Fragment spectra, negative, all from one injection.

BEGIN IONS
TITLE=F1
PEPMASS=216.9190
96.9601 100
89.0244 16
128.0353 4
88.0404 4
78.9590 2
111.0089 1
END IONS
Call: Reads as inorganic or metal-containing ion. This scan alone may not settle the call. Estimated probability 0.78. The spectrum may be mixed. tR 53 s. Collision energy 30.

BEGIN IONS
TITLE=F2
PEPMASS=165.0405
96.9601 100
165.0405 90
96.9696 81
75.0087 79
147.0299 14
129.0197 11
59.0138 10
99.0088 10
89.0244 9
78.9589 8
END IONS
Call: Composition C5H9O6-; not identified further. The spectrum may be mixed. tR 54 s. Collision energy 30.

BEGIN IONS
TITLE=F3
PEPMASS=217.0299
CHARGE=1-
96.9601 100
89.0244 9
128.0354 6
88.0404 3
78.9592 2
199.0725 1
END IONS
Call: Reads as inorganic or metal-containing ion. Estimated probability 0.80. The spectrum may be mixed. tR 54 s. Collision energy 30.

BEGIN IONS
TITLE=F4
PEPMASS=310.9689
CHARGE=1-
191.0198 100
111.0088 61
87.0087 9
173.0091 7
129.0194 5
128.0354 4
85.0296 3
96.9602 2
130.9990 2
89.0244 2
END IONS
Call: Composition C6H8NaO11S-; not identified further. Another ion of the same compound would help confirm this. Some main peaks are unassigned, so the spectrum may be mixed. tR 54 s. Collision energy 30.

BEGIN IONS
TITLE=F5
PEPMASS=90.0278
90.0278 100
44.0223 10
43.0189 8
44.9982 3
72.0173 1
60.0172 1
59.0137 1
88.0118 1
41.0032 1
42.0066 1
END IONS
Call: Composition C3H5O3-; not identified further. The selected precursor is its M+1 isotope peak. tR 55 s. Collision energy 30.

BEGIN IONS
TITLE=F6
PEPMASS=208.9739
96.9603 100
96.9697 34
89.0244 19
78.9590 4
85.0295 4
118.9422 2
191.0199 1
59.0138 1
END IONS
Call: Reads as inorganic or metal-containing ion. Estimated probability 0.80. tR 55 s. Collision energy 30.

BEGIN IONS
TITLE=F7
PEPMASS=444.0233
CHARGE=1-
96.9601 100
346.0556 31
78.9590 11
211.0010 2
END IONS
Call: Reads as inorganic or metal-containing ion. Estimated probability 0.80. tR 56 s. Collision energy 30.

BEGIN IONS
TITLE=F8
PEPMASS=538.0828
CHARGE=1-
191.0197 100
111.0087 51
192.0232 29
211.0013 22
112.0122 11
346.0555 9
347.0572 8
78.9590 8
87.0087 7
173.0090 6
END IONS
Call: Ion C16H21N5O14P-, likely [M-H]- of C16H22N5O14P; structure open. Estimated probability 0.86. tR 57 s. Collision energy 30.
Peak formulas, by exact mass: m/z 78.9590 O3P- | m/z 87.0087 C3H3O3- | m/z 111.0087 C5H3O3- | m/z 173.0090 C6H5O6- | m/z 191.0197 C6H7O7- | m/z 211.0013 C5H8O7P-
Possible structures for C16H22N5O14P [M-H]- (probability): Nc1ncnc2c1ncn2C1OC(COP(=O)(O)OC(=O)C(O)C(O)C(O)C(O)C(=O)O)C(O)C1O (in silico) 0.06 | Nc1ncnc2c1ncn2C1OC(COP(=O)(O)OC(C(=O)O)C(O)C(O)C(O)C(=O)O)C(O)C1O (in silico) 0.06 | something else 0.88

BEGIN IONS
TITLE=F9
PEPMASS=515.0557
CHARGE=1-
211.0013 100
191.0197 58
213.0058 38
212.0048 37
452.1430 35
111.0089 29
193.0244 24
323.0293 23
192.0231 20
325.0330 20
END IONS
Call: Ion C15H20N2O16P-, likely [M-H]- of C15H21N2O16P; structure open. This scan alone may not settle the call. Estimated probability 0.83. tR 58 s. Collision energy 30.
Peak formulas, by exact mass: m/z 111.0089 C5H3O3- | m/z 191.0197 C6H7O7- | m/z 211.0013 C5H8O7P- | m/z 323.0293 C9H12N2O9P- | m/z 325.0330 C10H14O10P-
Possible structures for C15H21N2O16P [M-H]- (probability): O=C(O)C1(OP(=O)(O)OCC2OC(n3ccc(=O)[nH]c3=O)C(O)C2O)OC(O)C(O)C(O)C1O (in silico) 0.12 | something else 0.88

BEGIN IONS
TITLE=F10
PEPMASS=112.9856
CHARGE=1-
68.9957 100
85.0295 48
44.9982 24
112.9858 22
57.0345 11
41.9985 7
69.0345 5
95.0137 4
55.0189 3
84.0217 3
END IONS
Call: [M-H]- of C2HF3O2; a weak lead is Trifluoroacetic acid, O=C(O)C(F)(F)F or something close to it. Estimated probability 0.53. The spectrum may be mixed. tR 61 s. Collision energy 30.
Peak formulas, by exact mass: m/z 68.9957 CF3- | m/z 112.9858 C2F3O2- precursor
Possible structures for C2HF3O2 [M-H]- (probability): Trifluoroacetic acid, O=C(O)C(F)(F)F 0.49 | something else 0.51

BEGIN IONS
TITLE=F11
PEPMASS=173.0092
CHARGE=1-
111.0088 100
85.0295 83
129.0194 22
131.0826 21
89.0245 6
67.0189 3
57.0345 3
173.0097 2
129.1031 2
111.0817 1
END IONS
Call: Likely Aconitic acid, O=C(O)C=C(CC(=O)O)C(=O)O (C6H6O6, [M-H]-). Estimated probability 0.86. tR 62 s. Collision energy 30.
Peak formulas, by exact mass: m/z 85.0295 C4H5O2- | m/z 89.0245 C3H5O3- | m/z 111.0088 C5H3O3- | m/z 129.0194 C5H5O4- | m/z 173.0097 C6H5O6- precursor
Possible structures for C6H6O6 [M-H]- (probability): Aconitic acid, O=C(O)C=C(CC(=O)O)C(=O)O 0.86 | something else 0.14

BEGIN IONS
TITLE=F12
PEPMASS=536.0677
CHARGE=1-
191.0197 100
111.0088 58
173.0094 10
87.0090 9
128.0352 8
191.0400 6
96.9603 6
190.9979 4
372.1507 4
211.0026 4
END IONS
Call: Ion C16H19N5O14P-, likely [M-H]- of C16H20N5O14P; structure open. Estimated probability 0.77. tR 62 s. Collision energy 30.
Peak formulas, by exact mass: m/z 87.0090 C3H3O3- | m/z 111.0088 C5H3O3- | m/z 128.0352 C5H6NO3- | m/z 173.0094 C6H5O6- | m/z 191.0197 C6H7O7- | m/z 211.0026 C6H4N4O3P-
Possible structures for C16H20N5O14P [M-H]- (probability): Nc1nc2c(ncn2C2OC(COP(=O)(O)OC(=O)CC(O)(CC(=O)O)C(=O)O)C(O)C2O)c(=O)[nH]1 (in silico) 0.16 | something else 0.84

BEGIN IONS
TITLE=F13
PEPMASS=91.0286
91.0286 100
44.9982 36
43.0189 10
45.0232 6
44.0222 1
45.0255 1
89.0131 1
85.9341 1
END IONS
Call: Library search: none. Formula: undetermined. Precursor loses CH2O2 to 45.0232. Low-mass fragments fit 43.0189 C2H3O-. tR 62 s. Collision energy 30.

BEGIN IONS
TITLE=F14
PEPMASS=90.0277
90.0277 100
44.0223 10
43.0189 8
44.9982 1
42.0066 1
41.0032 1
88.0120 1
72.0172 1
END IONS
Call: Composition C3H5O3-; not identified further. The selected precursor is its M+1 isotope peak. tR 64 s. Collision energy 30.

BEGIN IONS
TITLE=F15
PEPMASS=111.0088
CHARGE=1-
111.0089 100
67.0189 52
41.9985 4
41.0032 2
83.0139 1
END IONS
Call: [M-H]- of C5H4O3; a weak lead is 2-Furoic acid, O=C(O)c1ccco1 or something close to it. Estimated probability 0.51. tR 66 s. Collision energy 30.
Peak formulas, by exact mass: m/z 67.0189 C4H3O- | m/z 111.0089 C5H3O3- precursor
Possible structures for C5H4O3 [M-H]- (probability): 2-Furoic acid, O=C(O)c1ccco1 0.26 | 4-hydroxycyclopent-4-ene-1,3-dione, O=C1C=C(O)C(=O)C1 0.09 | 3-Furoic acid, O=C(O)c1ccoc1 0.07 | 4-hydroxy-5-methylidenefuran-2-one, C=C1OC(=O)C=C1O 0.06 | something else 0.52

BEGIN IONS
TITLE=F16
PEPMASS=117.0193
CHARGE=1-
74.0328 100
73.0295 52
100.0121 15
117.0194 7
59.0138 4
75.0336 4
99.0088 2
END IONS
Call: Composition C4H5O4-; not identified further. Some main peaks are unassigned, so the spectrum may be mixed. tR 67 s. Collision energy 30.

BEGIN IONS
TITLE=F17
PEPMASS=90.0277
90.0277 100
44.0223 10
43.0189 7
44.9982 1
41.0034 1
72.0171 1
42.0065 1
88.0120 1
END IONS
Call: Composition C3H5O3-; not identified further. The selected precursor is its M+1 isotope peak. Estimated probability 0.98. tR 68 s. Collision energy 30.

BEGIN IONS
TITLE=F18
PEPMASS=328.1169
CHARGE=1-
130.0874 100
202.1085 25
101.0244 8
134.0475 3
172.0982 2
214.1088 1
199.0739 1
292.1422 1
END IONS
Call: Ion formula probably C12H23ClNO7-. Estimated probability 0.52. tR 69 s. Collision energy 30.
Peak formulas, by exact mass: m/z 101.0244 C4H5O3- | m/z 130.0874 C6H12NO2- | m/z 202.1085 C9H16NO4-

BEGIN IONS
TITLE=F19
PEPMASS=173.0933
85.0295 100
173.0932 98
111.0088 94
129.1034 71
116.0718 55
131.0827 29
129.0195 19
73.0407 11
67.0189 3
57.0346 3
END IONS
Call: [M-H]- of C7H14N2O3; a weak lead is Gly-Val, CC(C)C(NC(=O)CN)C(=O)O or something close to it. Estimated probability 0.67. The spectrum may be mixed. tR 71 s. Collision energy 30.
Peak formulas, by exact mass: m/z 73.0407 C2H5N2O- | m/z 85.0295 C4H5O2- | m/z 116.0718 C5H10NO2- | m/z 129.1034 C6H13N2O- | m/z 131.0827 C5H11N2O2- | m/z 173.0932 C7H13N2O3- precursor
Possible structures for C7H14N2O3 [M-H]- (probability): Gly-Val, CC(C)C(NC(=O)CN)C(=O)O 0.67 | Glycylnorvaline, CCCC(NC(=O)CN)C(=O)O 0.04 | something else 0.29

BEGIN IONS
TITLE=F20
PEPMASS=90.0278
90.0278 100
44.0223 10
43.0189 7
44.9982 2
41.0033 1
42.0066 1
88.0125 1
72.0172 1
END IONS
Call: Composition C3H5O3-; not identified further. The selected precursor is its M+1 isotope peak. Estimated probability 0.98. tR 72 s. Collision energy 30.

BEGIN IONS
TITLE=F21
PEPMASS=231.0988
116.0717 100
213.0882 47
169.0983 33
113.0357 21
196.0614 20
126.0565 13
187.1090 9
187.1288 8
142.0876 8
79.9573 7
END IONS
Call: [M-H]- of C9H16N2O5; probably Aspartyl-Valine, CC(C)C(NC(=O)C(N)CC(=O)O)C(=O)O or a near isomer. Estimated probability 0.77. tR 74 s. Collision energy 30.
Peak formulas, by exact mass: m/z 113.0357 C4H5N2O2- | m/z 116.0717 C5H10NO2- | m/z 126.0565 C6H8NO2- | m/z 142.0876 C7H12NO2- | m/z 169.0983 C8H13N2O2- | m/z 187.1090 C8H15N2O3- | m/z 196.0614 C9H10NO4- | m/z 213.0882 C9H13N2O4-
Possible structures for C9H16N2O5 [M-H]- (probability): Aspartyl-Valine, CC(C)C(NC(=O)C(N)CC(=O)O)C(=O)O 0.77 | something else 0.23

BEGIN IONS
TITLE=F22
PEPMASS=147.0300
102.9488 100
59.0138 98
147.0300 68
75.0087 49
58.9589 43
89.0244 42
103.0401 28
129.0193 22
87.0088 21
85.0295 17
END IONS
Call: Composition C5H7O5-; not identified further. Estimated probability 1.00. tR 74 s. Collision energy 30.
Peak formulas, by exact mass: m/z 59.0138 C2H3O2- | m/z 75.0087 C2H3O3- | m/z 85.0295 C4H5O2- | m/z 87.0088 C3H3O3- | m/z 89.0244 C3H5O3- | m/z 103.0401 C4H7O3- | m/z 129.0193 C5H5O4- | m/z 147.0300 C5H7O5- precursor

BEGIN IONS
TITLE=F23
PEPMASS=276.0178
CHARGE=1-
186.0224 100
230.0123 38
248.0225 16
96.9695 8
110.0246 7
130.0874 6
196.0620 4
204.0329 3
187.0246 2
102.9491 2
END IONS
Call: Ion formula probably C9H10NO7S-. Estimated probability 0.67. tR 75 s. Collision energy 30.
Peak formulas, by exact mass: m/z 110.0246 C5H4NO2- | m/z 186.0224 C7H8NO3S- | m/z 230.0123 C8H8NO5S- | m/z 248.0225 C8H10NO6S-

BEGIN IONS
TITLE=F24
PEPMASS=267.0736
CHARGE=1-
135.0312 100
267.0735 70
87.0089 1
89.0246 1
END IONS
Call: [M-H]- of C10H12N4O5; a weak lead is Inosine, O=c1nc[nH]c2c1ncn2C1OC(CO)C(O)C1O or something close to it. Estimated probability 0.53. tR 75 s. Collision energy 30.
Peak formulas, by exact mass: m/z 135.0312 C5H3N4O- | m/z 267.0735 C10H11N4O5- precursor
Possible structures for C10H12N4O5 [M-H]- (probability): Inosine, O=c1nc[nH]c2c1ncn2C1OC(CO)C(O)C1O 0.43 | Allopurinol riboside, OCC1OC(n2ncc3c(O)ncnc32)C(O)C1O 0.15 | O=c1c2[nH]cnc2ncn1C1OC(CO)C(O)C1O 0.04 | O=c1ncn(C2OC(CO)C(O)C2O)c2nc[nH]c12 0.03 | something else 0.35

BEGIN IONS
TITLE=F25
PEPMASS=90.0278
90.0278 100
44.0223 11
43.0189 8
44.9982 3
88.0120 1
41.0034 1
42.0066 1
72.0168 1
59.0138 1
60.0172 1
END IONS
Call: Composition C3H5O3-; not identified further. The selected precursor is its M+1 isotope peak. Estimated probability 0.98. tR 77 s. Collision energy 30.

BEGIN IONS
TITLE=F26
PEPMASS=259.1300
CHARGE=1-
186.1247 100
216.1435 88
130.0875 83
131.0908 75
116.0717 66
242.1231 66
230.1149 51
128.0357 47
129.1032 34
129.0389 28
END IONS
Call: Composition C11H19N2O5-; not identified further. This scan alone may not settle the call. tR 77 s. Collision energy 30.

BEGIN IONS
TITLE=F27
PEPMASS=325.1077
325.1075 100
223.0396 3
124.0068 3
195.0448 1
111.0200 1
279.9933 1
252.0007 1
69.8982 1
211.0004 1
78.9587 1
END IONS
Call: Likely CC(C)(CO)C(O)C(=O)NCCC(=O)NCCS(=O)(=O)O (C11H22N2O7S, [M-H]-). Likely class: Carboxylic acids and derivatives. Estimated probability 0.76. tR 78 s. Collision energy 30.
Peak formulas, by exact mass: m/z 111.0200 C4H3N2O2- | m/z 124.0068 C2H6NO3S- taurine | m/z 195.0448 C5H11N2O4S- (piece *NCCC(=O)NCCS(=O)(=O)O) | m/z 223.0396 C6H11N2O5S- (piece *C(=O)NCCC(=O)NCCS(=O)(=O)O) | m/z 325.1075 C11H21N2O7S- precursor
Possible structures for C11H22N2O7S [M-H]- (probability): CC(C)(CO)C(O)C(=O)NCCC(=O)NCCS(=O)(=O)O 0.76 | something else 0.24

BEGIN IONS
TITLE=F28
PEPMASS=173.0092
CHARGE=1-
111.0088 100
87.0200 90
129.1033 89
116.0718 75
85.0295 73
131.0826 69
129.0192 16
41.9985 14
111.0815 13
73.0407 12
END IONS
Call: Composition C6H5O6-; not identified further. The spectrum may be mixed. tR 79 s. Collision energy 30.

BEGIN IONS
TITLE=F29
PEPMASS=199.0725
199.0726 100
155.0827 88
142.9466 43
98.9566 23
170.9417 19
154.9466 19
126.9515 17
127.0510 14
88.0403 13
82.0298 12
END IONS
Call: [M-H]- of C8H12N2O4; probably 2-[[(2S)-5-oxopyrrolidine-2-carbonyl]amino]propanoic acid, CC(NC(=O)C1CCC(=O)N1)C(=O)O or a near isomer. tR 79 s. Collision energy 30.

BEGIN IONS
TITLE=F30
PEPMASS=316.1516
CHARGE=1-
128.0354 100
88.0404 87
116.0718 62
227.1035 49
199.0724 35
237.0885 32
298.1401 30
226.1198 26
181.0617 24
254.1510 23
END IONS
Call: [M-H]- of C13H23N3O6; a weak lead is Val-Glu-Ala, CC(NC(=O)C(CCC(=O)O)NC(=O)C(N)C(C)C)C(=O)O or something close to it. Estimated probability 0.51. tR 79 s. Collision energy 30.
Peak formulas, by exact mass: m/z 88.0404 C3H6NO2- | m/z 116.0718 C5H10NO2- | m/z 128.0354 C5H6NO3- | m/z 181.0617 C8H9N2O3- | m/z 199.0724 C8H11N2O4- | m/z 226.1198 C10H16N3O3- | m/z 227.1035 C10H15N2O4- | m/z 237.0885 C11H13N2O4- | m/z 254.1510 C12H20N3O3- | m/z 298.1401 C13H20N3O5-
Possible structures for C13H23N3O6 [M-H]- (probability): Val-Glu-Ala, CC(NC(=O)C(CCC(=O)O)NC(=O)C(N)C(C)C)C(=O)O 0.37 | something else 0.63

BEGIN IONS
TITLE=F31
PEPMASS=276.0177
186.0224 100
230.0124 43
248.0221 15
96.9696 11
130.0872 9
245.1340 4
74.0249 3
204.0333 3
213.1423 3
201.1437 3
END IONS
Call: Ion formula probably C9H10NO7S-. Estimated probability 0.67. tR 80 s. Collision energy 30.
Peak formulas, by exact mass: m/z 186.0224 C7H8NO3S- | m/z 230.0124 C8H8NO5S-

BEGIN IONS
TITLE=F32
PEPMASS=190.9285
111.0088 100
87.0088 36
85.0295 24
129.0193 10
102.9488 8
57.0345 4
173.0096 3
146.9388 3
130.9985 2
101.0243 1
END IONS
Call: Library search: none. Formula: undetermined. The spectrum may be mixed. tR 81 s. Collision energy 30.

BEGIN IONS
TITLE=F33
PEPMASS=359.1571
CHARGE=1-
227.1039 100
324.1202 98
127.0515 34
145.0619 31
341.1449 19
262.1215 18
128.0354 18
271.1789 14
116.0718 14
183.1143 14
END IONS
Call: [M-H]- of C14H24N4O7; a weak lead is Asp-Gln-Val, CC(C)C(NC(=O)C(CCC(N)=O)NC(=O)C(N)CC(=O)O)C(=O)O or something close to it. Estimated probability 0.51. tR 81 s. Collision energy 30.
Peak formulas, by exact mass: m/z 116.0718 C5H10NO2- | m/z 127.0515 C5H7N2O2- | m/z 128.0354 C5H6NO3- | m/z 145.0619 C5H9N2O3- | m/z 183.1143 C9H15N2O2- | m/z 227.1039 C10H15N2O4- | m/z 324.1202 C14H18N3O6-
Possible structures for C14H24N4O7 [M-H]- (probability): Asp-Gln-Val, CC(C)C(NC(=O)C(CCC(N)=O)NC(=O)C(N)CC(=O)O)C(=O)O 0.14 | something else 0.86

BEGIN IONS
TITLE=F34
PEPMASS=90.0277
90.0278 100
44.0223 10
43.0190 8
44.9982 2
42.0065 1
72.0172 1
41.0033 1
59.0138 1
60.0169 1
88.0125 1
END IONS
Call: Composition C3H5O3-; not identified further. The selected precursor is its M+1 isotope peak. tR 81 s. Collision energy 30.

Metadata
Organism: Lacticaseibacillus casei
Acquired on: Thermo Orbitrap Exploris 120
This injection: medium: MRS; genotype: wild type; material: bacterial cells; treatment: hydrogen peroxide oxidative stress; dose: 1.5 mM; method: negative ion mode, reversed phase; time: 2 hours
Study: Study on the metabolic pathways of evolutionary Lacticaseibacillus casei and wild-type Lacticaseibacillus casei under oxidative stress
